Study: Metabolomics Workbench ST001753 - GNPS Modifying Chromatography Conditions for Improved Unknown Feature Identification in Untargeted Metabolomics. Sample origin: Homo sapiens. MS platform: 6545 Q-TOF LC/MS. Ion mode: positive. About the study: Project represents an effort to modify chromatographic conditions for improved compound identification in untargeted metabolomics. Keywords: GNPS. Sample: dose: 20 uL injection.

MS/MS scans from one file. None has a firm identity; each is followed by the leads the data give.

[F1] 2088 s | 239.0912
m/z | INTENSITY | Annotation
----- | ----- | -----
43.0178 | 11 | C2H3O+
55.0187 | 19 | C3H3O+
91.0535 | 9 | C7H7+
93.0689 | 7 | C7H9+
105.0697 | 12 | C8H9+
161.0590 | 6 | C10H9O2+
165.0545 | 18 | C9H9O3+
175.0763 | 12 | 
179.0701 | 70 | C10H11O3+
193.0859 | 100 | C11H13O3+
Assignment: Likely formula C12H14O5 ([M+H]+, ion C12H15O5+). Estimated probability 0.78.
Structure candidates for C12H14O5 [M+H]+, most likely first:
3-carboxy-4-methyl-5-propylene-2-furanpropanoic acid, CC=Cc1oc(CCC(=O)O)c(C(=O)O)c1C: 40%
3,4-dimethyl-5-carboxyethyl-2-furanacrylic acid, Cc1c(C=CC(=O)O)oc(CCC(=O)O)c1C: 5%
other: 55%

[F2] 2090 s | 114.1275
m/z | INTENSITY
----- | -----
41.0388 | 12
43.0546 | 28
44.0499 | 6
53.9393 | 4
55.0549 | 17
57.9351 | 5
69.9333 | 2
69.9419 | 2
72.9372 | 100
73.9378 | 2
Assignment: Ion formula C7H16N+; adduct and structure open. Much of the strong signal is not assigned to this ion.

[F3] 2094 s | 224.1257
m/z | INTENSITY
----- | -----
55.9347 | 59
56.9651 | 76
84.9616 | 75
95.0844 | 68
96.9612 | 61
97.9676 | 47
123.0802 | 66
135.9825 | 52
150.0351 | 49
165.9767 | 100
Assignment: No formula scored well. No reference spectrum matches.

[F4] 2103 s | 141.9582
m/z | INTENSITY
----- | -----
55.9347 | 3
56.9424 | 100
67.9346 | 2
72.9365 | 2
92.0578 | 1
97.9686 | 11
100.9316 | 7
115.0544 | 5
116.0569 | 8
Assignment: Likely inorganic or metal-containing ion. Estimated probability 0.80.

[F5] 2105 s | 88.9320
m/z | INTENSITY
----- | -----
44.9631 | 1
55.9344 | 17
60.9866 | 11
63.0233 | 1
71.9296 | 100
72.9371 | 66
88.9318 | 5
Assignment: Likely inorganic or metal-containing ion. Estimated probability 0.80.

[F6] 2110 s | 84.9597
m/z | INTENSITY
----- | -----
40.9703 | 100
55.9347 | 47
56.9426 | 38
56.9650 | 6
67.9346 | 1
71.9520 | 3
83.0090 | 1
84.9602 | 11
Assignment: Likely inorganic or metal-containing ion. Estimated probability 0.80.

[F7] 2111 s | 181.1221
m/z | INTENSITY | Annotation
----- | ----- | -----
59.0493 | 32 | C3H7O+
81.0700 | 28 | C6H9+
93.0700 | 67 | C7H9+
95.0854 | 50 | C7H11+
107.0853 | 77 | C8H11+
121.1008 | 67 | C9H13+
135.1171 | 100 | C10H15+
145.1011 | 29 | C11H13+
163.1112 | 52 | C11H15O+
181.1220 | 65 | C11H17O2+ (precursor)
Assignment: [M+H]+ of C11H16O2, probably Dihydroactinidiolide, CC1(C)CCCC2(C)OC(=O)C=C12. Likely class: Benzofurans. Estimated probability 0.81.
Structure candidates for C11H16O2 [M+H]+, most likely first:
Dihydroactinidiolide, CC1(C)CCCC2(C)OC(=O)C=C12: 81%
other: 19%

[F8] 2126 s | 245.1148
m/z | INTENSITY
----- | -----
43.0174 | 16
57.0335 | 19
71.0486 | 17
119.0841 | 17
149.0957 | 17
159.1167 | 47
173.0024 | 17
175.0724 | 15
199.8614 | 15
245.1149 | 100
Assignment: Ion formula probably C13H18NaO3+.

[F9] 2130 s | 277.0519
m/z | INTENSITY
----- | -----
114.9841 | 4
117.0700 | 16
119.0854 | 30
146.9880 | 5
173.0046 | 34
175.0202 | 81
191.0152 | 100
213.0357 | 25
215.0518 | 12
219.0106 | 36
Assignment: Losses from the precursor: CH2O2 + H2O to 213.0357. By mass alone: 119.0854 C9H11+, 117.0700 C9H9+. Tentative formulas, best first: C8H14N4O3PS+, score 0.40. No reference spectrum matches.

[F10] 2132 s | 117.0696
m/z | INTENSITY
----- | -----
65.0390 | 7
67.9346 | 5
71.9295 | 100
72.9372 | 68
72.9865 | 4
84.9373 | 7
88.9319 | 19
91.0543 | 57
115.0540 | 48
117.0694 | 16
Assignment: Ion formula C9H9+; adduct and structure open. Possibly formed in the source. Much of the strong signal is not assigned to this ion.

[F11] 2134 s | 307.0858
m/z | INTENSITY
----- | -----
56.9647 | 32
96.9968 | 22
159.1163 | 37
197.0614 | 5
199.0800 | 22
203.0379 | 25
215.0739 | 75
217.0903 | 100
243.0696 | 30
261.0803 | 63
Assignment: Losses from the precursor: CH2O2 to 261.0803, CH2O2 + H2O to 243.0696. By mass alone: 159.1163 C12H15+. Tentative formulas, best first: C12H21O5P2+, score 0.37. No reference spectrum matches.

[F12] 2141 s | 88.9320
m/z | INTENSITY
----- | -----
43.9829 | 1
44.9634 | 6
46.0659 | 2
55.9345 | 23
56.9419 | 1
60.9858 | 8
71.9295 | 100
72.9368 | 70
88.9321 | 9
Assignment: Likely inorganic or metal-containing ion. Estimated probability 0.80.

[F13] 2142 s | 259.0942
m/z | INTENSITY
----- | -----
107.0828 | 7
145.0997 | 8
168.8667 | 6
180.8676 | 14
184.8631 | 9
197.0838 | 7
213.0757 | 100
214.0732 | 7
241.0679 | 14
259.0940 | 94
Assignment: Ion formula probably C13H16NaO4+. This ion alone may not settle the call. Much of the strong signal is not assigned to this ion.

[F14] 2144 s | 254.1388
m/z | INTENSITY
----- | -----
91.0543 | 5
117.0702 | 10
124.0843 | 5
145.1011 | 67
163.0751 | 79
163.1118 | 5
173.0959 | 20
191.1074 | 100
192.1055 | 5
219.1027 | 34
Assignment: Losses from the precursor: H2O + NH3 to 219.1027, C3H9NO2 to 163.0751. By mass alone: 163.1118 C11H15O+, 145.1011 C11H13+, 117.0702 C9H9+, 91.0543 C7H7+. No formula scored well. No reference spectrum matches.

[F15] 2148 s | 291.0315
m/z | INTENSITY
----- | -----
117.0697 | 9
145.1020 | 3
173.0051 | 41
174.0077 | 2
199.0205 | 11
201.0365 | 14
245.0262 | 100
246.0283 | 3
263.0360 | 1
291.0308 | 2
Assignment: Losses from the precursor: CH2O2 to 245.0262. Tentative formulas, best first: C14H11O5S+, score 0.89. Top candidate: [M+H]+ of C14H10O5S. If C14H11O5S+: assigned ions: 245.0262 C13H9O3S+, 201.0365 C12H9OS+, 199.0205 C12H7OS+. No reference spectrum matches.

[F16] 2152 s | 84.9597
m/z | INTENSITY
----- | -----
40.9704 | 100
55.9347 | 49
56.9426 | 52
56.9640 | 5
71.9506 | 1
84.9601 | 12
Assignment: Likely inorganic or metal-containing ion. Estimated probability 0.80.

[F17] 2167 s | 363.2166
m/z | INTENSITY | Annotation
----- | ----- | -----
105.0708 | 9 | 
163.1119 | 67 | C11H15O+
171.1161 | 10 | C13H15+
249.1625 | 10 | C19H21+
267.1726 | 16 | 
285.1846 | 19 | C19H25O2+
309.1854 | 9 | C21H25O2+
327.1985 | 11 | 
345.2064 | 8 | C21H29O4+
363.2173 | 100 | C21H31O5+ (precursor)
Assignment: Tentatively Hydrocortisone, CC12CCC(=O)C=C1CCC1C2C(O)CC2(C)C1CCC2(O)C(=O)CO (C21H30O5, [M+H]+). Likely class: Steroids and steroid derivatives. Estimated probability 0.57.
Structure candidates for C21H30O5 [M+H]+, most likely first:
Hydrocortisone, CC12CCC(=O)C=C1CCC1C2C(O)CC2(C)C1CCC2(O)C(=O)CO: 57%
CC(=O)C1(O)CCC2C3CC(O)C4=CC(=O)CCC4(C)C3C(O)CC21C: 19%
CC12CCC(=O)C=C1C(O)CC1C2CCC2(C)C1CCC2(O)C(=O)CO: 5%
CC(=O)C1(O)CCC2C3CCC4=CC(=O)CCC4(C)C3(O)C(O)CC21C: 4%
CC(=O)C1(O)CCC2C3CC4OC45CC(=O)CCC5(C)C3C(O)CC21C: 3%
other: 12%

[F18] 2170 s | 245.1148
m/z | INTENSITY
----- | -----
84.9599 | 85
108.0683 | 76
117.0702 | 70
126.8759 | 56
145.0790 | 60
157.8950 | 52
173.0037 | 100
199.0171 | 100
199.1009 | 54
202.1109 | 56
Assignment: By mass alone: 117.0702 C9H9+. No formula scored well. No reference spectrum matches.

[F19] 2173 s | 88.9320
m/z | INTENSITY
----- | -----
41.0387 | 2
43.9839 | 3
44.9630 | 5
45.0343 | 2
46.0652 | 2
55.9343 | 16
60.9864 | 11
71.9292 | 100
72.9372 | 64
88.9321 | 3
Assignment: Likely inorganic or metal-containing ion. Estimated probability 0.80.

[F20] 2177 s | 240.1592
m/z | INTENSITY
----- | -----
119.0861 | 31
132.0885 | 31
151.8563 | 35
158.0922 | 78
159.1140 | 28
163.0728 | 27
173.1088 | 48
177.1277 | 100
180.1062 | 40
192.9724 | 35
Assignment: Ion formula C13H22NO3+; adduct and structure open. Much of the strong signal is not assigned to this ion.

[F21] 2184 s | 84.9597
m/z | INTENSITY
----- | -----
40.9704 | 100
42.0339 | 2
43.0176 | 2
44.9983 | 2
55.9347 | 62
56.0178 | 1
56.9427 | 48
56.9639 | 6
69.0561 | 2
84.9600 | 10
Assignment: Likely inorganic or metal-containing ion. Estimated probability 0.80.

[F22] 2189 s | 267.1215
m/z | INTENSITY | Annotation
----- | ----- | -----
55.0182 | 70 | C3H3O+
55.0539 | 20 | C4H7+
101.0232 | 55 | C4H5O3+
149.0961 | 69 | C10H13O+
165.0547 | 100 | C9H9O3+
189.0915 | 56 | C12H13O2+
193.0485 | 29 | C10H9O4+
203.1066 | 98 | C13H15O2+
207.1016 | 46 | C12H15O3+
231.1016 | 24 | C14H15O3+
Assignment: Ion formula probably C14H19O5+. A better scan would help confirm this. Estimated probability 0.75.

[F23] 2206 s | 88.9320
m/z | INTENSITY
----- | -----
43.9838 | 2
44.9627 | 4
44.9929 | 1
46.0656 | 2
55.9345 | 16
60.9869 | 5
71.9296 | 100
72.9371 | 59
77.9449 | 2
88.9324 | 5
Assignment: Likely inorganic or metal-containing ion. Estimated probability 0.80.

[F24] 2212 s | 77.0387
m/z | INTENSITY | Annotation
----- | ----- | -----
46.9869 | 18 | 
50.0162 | 16 | 
51.0234 | 100 | C4H3+
51.0515 | 2 | 
77.0364 | 5 | 
Assignment: Ion formula probably C6H5+. Estimated probability 0.81.

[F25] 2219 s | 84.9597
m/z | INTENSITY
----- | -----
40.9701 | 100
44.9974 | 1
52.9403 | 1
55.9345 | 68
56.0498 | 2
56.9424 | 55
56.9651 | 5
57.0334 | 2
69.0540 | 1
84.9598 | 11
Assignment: Likely inorganic or metal-containing ion. Estimated probability 0.80.

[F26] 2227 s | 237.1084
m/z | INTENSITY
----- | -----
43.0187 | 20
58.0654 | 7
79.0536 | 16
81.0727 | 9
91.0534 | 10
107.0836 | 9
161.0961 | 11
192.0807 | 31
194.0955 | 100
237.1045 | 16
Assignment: By mass alone: 79.0536 C6H7+, 58.0654 C3H8N+. No formula scored well. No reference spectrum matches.

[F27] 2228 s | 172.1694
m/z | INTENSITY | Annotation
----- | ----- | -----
42.0342 | 10 | C2H4N+
43.0545 | 10 | C3H7+
55.9349 | 5 | 
57.0700 | 14 | C4H9+
58.0292 | 5 | C2H4NO+
112.1117 | 21 | C7H14N+
114.0910 | 100 | C6H12NO+
129.1146 | 19 | 
130.1230 | 16 | C7H16NO+
172.1692 | 38 | C10H22NO+ (precursor)
Assignment: Tentatively WS-23, CNC(=O)C(C)(C(C)C)C(C)C (C10H21NO, [M+H]+). Likely class: Fatty Acyls. Estimated probability 0.65.
Structure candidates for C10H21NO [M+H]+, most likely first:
WS-23, CNC(=O)C(C)(C(C)C)C(C)C: 65%
CCC(CC)(C(=O)NC)C(C)C (in silico): 3%
other: 32%

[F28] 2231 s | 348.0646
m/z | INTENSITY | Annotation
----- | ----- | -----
42.0338 | 3 | 
111.0553 | 100 | C5H7N2O+
112.0599 | 2 | 
123.0547 | 2 | 
137.0345 | 44 | C6H5N2O2+
152.0809 | 2 | 
180.0769 | 20 | C8H10N3O2+
194.0256 | 2 | 
210.0200 | 5 | 
348.0642 | 8 | C15H14N3O5S+ (precursor)
Assignment: Tentatively 5'-Hydroxypiroxicam, CN1C(C(=O)Nc2ccc(O)cn2)=C(O)c2ccccc2S1(=O)=O (C15H13N3O5S, [M+H]+). Likely class: Benzothiazines. Estimated probability 0.56.
Structure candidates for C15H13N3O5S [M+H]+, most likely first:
5'-Hydroxypiroxicam, CN1C(C(=O)Nc2ccc(O)cn2)=C(O)c2ccccc2S1(=O)=O: 56%
CN1C(C(=O)Nc2ncccc2O)=C(O)c2ccccc2S1(=O)=O: 19%
CN1C(C(=O)N=c2ccccn2O)=C(O)c2ccccc2S1(=O)=O: 6%
CN1C(C(=O)Nc2cc(=O)cc[nH]2)=C(O)c2ccccc2S1(=O)=O: 4%
other: 15%

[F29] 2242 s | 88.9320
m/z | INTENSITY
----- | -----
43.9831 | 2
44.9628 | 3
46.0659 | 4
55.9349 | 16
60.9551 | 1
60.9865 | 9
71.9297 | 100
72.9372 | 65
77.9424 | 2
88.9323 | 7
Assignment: Likely inorganic or metal-containing ion. Estimated probability 0.80.

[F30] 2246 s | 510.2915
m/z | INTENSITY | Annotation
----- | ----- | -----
70.0640 | 2 | 
86.0963 | 100 | C5H12N+
87.1005 | 5 | 
116.0704 | 40 | C5H10NO2+
143.1171 | 11 | C7H15N2O+
225.1222 | 3 | 
254.1513 | 3 | 
367.2340 | 16 | C18H31N4O4+
368.2340 | 1 | 
395.2281 | 6 | C19H31N4O5+
Assignment: Likely formula C24H39N5O7 ([M+H]+, ion C24H40N5O7+). Estimated probability 0.83.

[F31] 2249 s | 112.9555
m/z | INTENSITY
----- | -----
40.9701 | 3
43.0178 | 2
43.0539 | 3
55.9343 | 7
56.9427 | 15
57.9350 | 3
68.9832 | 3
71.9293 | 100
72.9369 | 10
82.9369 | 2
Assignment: Likely inorganic or metal-containing ion. Estimated probability 0.80.

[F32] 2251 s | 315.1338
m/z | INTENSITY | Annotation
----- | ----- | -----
172.0775 | 6 | 
218.0805 | 21 | C12H12NO3+
255.1140 | 5 | 
259.1062 | 6 | 
269.1283 | 9 | C16H17N2O2+
270.1141 | 10 | 
287.1381 | 32 | C16H19N2O3+
297.1212 | 15 | 
300.1101 | 17 | C16H16N2O4+•
315.1340 | 100 | C17H19N2O4+ (precursor)
Assignment: Likely formula C17H18N2O4 ([M+H]+, ion C17H19N2O4+). Estimated probability 0.77.

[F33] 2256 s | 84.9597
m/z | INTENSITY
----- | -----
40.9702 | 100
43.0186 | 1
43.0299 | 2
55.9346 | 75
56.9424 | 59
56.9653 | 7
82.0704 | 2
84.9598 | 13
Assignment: Likely inorganic or metal-containing ion. Estimated probability 0.80.

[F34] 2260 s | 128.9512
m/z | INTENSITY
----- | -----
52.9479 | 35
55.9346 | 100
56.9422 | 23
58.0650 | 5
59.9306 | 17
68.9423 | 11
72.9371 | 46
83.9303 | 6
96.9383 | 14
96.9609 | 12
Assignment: Likely inorganic or metal-containing ion. Estimated probability 0.80.
